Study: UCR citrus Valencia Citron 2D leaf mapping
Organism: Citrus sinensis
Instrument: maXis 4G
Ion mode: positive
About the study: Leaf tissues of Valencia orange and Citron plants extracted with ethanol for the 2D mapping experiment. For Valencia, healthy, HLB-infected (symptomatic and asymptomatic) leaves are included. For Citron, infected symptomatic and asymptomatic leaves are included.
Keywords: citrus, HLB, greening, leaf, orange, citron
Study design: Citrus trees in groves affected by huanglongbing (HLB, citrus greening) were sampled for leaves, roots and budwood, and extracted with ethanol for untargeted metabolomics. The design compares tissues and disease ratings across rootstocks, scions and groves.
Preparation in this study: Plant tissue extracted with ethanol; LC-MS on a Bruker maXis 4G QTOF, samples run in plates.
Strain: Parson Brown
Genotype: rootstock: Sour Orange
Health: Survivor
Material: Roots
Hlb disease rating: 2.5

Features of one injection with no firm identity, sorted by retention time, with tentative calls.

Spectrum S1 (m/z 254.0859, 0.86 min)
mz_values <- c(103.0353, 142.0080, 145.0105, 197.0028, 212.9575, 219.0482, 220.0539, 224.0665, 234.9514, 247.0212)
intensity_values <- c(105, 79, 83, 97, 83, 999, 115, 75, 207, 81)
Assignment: Losses from the precursor: H2O + NH3 to 219.0482. No confident formula. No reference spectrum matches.

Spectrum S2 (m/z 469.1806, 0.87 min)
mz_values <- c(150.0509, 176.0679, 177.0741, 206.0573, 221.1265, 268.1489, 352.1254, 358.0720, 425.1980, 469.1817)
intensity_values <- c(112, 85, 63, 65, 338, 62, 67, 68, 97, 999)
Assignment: No confident formula. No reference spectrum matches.

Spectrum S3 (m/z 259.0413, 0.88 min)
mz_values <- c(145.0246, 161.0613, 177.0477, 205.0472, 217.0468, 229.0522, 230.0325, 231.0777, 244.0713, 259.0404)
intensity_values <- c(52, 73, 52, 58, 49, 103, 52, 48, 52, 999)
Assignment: No confident formula. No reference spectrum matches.

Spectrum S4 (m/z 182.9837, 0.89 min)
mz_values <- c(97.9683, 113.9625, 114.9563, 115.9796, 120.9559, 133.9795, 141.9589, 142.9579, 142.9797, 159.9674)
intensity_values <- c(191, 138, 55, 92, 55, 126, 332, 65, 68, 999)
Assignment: Likely inorganic or metal-containing ion.

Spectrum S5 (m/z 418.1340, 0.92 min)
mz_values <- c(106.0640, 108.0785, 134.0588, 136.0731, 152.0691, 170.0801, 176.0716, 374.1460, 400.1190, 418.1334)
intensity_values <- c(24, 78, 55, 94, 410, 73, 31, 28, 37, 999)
label <- c("C7H8N+", "C7H10N+", "C8H8NO+", "C8H10NO+", "C8H10NO2+", "C8H12NO3+", NA, NA, "C17H22NO10+ (loss of H2O)", "C17H24NO11+ precursor")
Assignment: Ion C17H24NO11+, likely [M+H]+ of C17H23NO11; structure open. Class: Pyridines and derivatives.
Chance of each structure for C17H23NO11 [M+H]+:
44% Cc1ncc(COC2OC(COC(=O)CC(=O)O)C(O)C(O)C2O)c(CO)c1O
56% none of these

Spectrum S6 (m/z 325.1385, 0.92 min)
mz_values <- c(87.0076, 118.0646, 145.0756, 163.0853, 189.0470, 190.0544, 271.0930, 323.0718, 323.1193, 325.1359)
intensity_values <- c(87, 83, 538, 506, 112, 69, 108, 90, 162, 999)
label <- c("C3H3O3+", "C8H8N+", "C9H9N2+", "C9H11N2O+", NA, NA, NA, NA, NA, "C15H21N2O6+ precursor")
Assignment: Ion C15H21N2O6+, likely [M+H]+ of C15H20N2O6; structure open. Class: Organooxygen compounds. A better scan would help confirm this.
Chance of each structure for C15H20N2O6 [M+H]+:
13% Cc1ccc2nc(COC3OC(CO)C(O)C(O)C3O)[nH]c2c1 (in silico)
87% none of these

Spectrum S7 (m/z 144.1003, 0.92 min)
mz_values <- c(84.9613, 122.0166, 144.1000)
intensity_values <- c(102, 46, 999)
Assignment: Tentative composition C7H14NO2+. A better scan would help confirm this.

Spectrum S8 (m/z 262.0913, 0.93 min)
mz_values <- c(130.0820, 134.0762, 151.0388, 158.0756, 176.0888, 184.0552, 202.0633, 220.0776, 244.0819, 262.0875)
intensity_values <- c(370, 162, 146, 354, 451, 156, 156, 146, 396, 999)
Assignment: Losses from the precursor: C3H2O3 to 176.0888. No confident formula. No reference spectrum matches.

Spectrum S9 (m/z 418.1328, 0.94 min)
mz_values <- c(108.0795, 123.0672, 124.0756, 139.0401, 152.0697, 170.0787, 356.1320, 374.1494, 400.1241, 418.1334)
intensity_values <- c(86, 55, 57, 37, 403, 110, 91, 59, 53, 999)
label <- c("C7H10N+", NA, "C7H10NO+", NA, "C8H10NO2+", "C8H12NO3+", "C16H22NO8+ (loss of CH2O3)", NA, "C17H22NO10+ (loss of H2O)", "C17H24NO11+ precursor")
Assignment: Ion C17H24NO11+, likely [M+H]+ of C17H23NO11; structure open. Class: Pyridines and derivatives.
Chance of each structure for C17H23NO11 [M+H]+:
38% Cc1ncc(COC2OC(COC(=O)CC(=O)O)C(O)C(O)C2O)c(CO)c1O
62% none of these

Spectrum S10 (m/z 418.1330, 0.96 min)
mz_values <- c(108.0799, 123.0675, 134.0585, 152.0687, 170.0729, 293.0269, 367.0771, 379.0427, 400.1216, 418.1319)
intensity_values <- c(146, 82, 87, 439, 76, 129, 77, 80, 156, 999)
label <- c("C7H10N+", NA, "C8H8NO+", "C8H10NO2+", NA, NA, NA, NA, "C17H22NO10+ (loss of H2O)", "C17H24NO11+ precursor")
Assignment: Ion C17H24NO11+, likely [M+H]+ of C17H23NO11; structure open. A better scan would help confirm this.
Chance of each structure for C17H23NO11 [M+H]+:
24% Cc1ncc(COC2OC(COC(=O)CC(=O)O)C(O)C(O)C2O)c(CO)c1O
76% none of these

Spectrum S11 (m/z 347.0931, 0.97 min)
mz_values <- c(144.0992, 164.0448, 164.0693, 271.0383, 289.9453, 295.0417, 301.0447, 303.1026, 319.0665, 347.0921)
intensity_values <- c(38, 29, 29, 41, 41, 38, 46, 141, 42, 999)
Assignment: Tentative composition C12H20NaO10+. This ion alone may not settle the call.

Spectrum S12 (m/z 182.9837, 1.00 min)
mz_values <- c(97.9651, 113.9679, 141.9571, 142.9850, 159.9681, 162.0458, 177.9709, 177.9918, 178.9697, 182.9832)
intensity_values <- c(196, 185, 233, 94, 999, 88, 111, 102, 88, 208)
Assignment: Likely inorganic or metal-containing ion. A better scan would help confirm this.

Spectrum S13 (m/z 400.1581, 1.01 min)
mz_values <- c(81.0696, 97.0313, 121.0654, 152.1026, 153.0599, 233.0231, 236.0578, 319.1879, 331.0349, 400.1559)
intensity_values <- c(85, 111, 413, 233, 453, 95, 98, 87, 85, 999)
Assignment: Ion formula C18H26NO9+; adduct and structure open. A better scan would help confirm this.

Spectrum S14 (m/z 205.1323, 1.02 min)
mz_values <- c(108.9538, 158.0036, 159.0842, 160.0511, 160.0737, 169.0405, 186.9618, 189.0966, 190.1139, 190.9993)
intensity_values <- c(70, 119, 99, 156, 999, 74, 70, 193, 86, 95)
label <- c(NA, NA, NA, NA, "C10H10NO+ (loss of C2H7N)", NA, NA, NA, NA, NA)
Assignment: Ion C12H17N2O+, likely [M+H]+ of C12H16N2O; structure open. A better scan would help confirm this.
Chance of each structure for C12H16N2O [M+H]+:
26% Bufotenine, CN(C)CCc1c[nH]c2ccc(O)cc12
8% Psilocin, CN(C)CCc1c[nH]c2cccc(O)c12
66% none of these

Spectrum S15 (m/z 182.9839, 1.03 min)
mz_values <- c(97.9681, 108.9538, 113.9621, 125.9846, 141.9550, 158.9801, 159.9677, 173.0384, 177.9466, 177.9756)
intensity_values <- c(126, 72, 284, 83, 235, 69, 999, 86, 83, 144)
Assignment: Likely inorganic or metal-containing ion.

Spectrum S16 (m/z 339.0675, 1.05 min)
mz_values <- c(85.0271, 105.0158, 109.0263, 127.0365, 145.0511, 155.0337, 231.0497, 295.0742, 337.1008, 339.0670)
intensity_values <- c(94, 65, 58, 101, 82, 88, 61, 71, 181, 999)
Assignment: Tentative composition C13H16NaO9+. This ion alone may not settle the call.

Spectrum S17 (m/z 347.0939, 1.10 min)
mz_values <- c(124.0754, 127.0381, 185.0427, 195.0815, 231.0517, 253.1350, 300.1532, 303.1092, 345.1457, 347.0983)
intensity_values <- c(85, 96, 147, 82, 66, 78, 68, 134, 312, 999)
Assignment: Losses from the precursor: C6H10O5 to 185.0427. No confident formula. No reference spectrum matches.

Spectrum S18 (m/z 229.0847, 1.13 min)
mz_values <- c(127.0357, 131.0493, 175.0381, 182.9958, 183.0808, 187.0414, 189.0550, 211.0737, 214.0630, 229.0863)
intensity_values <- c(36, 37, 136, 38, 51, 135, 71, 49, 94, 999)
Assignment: Ion formula C14H13O3+; adduct and structure open.

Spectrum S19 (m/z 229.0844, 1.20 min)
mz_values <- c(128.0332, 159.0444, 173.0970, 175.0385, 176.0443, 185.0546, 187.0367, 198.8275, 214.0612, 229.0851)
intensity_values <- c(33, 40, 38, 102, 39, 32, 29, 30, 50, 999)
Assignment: Tentative composition C14H13O3+.

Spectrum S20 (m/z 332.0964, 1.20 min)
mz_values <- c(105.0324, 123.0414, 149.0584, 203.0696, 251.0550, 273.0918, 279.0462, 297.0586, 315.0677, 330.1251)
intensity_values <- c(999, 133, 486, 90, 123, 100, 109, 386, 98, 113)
label <- c("C7H5O+", NA, "C9H9O2+", "C12H11O3+", "C12H11O6+ (loss of CH7NO3)", NA, "C13H11O7+ (loss of 2 H2O + NH3)", "C13H13O8+ (loss of H2O + NH3)", "C13H15O9+ (loss of NH3)", NA)
Assignment: Ion C13H18NO9+, likely [M+NH4]+ of C13H14O9; structure open. A better scan would help confirm this.
Chance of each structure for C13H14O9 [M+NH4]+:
45% 2-benzoyloxy-3,4,5-trihydroxyhexanedioic acid, O=C(OC(C(=O)O)C(O)C(O)C(O)C(=O)O)c1ccccc1
4% O=C(OC(C(O)C(=O)O)C(O)C(O)C(=O)O)c1ccccc1 (in silico)
51% none of these

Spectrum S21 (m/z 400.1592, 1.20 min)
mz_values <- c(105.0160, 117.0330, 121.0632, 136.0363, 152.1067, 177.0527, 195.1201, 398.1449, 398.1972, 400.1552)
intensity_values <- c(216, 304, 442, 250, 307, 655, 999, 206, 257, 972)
label <- c("C3H5O4+", "C8H5O+", "C8H9O+", NA, "C9H14NO+", "C10H9O3+", "C8H19O5+", NA, NA, "C18H26NO9+ precursor")
Assignment: Ion C18H26NO9+, likely [M+H]+ of C18H25NO9; structure open. Class: Organooxygen compounds. A better scan would help confirm this.
Chance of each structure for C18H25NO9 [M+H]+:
20% CNCCc1ccc(OC2OC(COC(=O)CC(=O)O)C(O)C(O)C2O)cc1 (in silico)
80% none of these

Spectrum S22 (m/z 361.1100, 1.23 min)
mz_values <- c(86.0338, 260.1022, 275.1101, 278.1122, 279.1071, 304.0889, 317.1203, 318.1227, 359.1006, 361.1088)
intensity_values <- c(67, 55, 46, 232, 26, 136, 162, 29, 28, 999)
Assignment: Tentative composition C13H22NaO10+. This ion alone may not settle the call.

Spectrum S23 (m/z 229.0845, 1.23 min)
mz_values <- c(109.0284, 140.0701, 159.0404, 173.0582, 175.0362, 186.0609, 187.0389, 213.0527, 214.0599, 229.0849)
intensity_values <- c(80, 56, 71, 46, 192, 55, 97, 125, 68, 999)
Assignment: Ion formula C14H13O3+; adduct and structure open.

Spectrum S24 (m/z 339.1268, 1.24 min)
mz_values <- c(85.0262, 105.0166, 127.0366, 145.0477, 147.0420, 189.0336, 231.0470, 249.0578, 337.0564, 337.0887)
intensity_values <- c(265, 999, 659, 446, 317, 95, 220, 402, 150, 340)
label <- c("C4H5O2+", "C3H5O4+", "C6H7O3+", "C6H9O4+", "C9H7O2+", NA, NA, "C9H13O8+ (loss of C4H10O2)", NA, NA)
Assignment: Tentative composition C13H23O10+.

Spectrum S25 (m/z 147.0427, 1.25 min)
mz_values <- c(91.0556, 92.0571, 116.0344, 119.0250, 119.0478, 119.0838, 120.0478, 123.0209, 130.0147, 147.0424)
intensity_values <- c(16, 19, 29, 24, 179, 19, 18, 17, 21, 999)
label <- c(NA, NA, NA, NA, "C8H7O+ (loss of CO)", NA, NA, NA, NA, "C9H7O2+ precursor")
Assignment: Tentative composition C9H7O2+.

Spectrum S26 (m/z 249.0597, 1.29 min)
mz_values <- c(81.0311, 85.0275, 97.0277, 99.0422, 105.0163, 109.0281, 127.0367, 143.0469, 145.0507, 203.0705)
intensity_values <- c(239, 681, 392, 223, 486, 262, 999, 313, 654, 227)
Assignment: By mass alone: 105.0163 C3H5O4+. No confident formula. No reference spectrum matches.

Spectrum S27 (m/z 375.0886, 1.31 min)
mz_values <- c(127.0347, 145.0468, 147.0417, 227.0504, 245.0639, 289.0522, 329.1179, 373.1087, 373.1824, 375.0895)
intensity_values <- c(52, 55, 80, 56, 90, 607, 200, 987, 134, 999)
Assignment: Ion C13H20NaO11+, likely [M+Na]+ of C13H20O11; structure open.

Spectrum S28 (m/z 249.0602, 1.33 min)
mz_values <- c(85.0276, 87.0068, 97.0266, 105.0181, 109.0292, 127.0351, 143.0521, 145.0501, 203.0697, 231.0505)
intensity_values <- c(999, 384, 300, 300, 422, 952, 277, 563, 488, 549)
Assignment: Tentative composition C9H13O8+. A better scan would help confirm this.

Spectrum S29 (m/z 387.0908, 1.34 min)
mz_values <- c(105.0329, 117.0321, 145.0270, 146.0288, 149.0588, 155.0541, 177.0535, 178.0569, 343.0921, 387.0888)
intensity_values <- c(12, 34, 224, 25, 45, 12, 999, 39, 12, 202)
label <- c(NA, NA, "C9H5O2+", NA, "C9H9O2+", NA, "C10H9O3+", NA, NA, "C16H19O11+ precursor")
Assignment: Tentatively O-Feruloylgalactaric acid, COc1cc(C=CC(=O)OC(C(=O)O)C(O)C(O)C(O)C(=O)O)ccc1O (C16H18O11, [M+H]+).
Chance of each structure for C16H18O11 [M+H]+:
50% O-Feruloylgalactaric acid, COc1cc(C=CC(=O)OC(C(=O)O)C(O)C(O)C(O)C(=O)O)ccc1O
50% none of these

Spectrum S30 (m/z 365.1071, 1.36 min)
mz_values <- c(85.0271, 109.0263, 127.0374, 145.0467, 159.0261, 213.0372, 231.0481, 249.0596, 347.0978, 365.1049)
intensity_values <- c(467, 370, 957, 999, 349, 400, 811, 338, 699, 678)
label <- c("C4H5O2+", "C6H5O2+", "C6H7O3+", NA, "C6H7O5+", "C9H9O6+", "C9H11O7+", "C9H13O8+", NA, "C14H21O11+ precursor")
Assignment: Ion formula C14H21O11+; adduct and structure open.
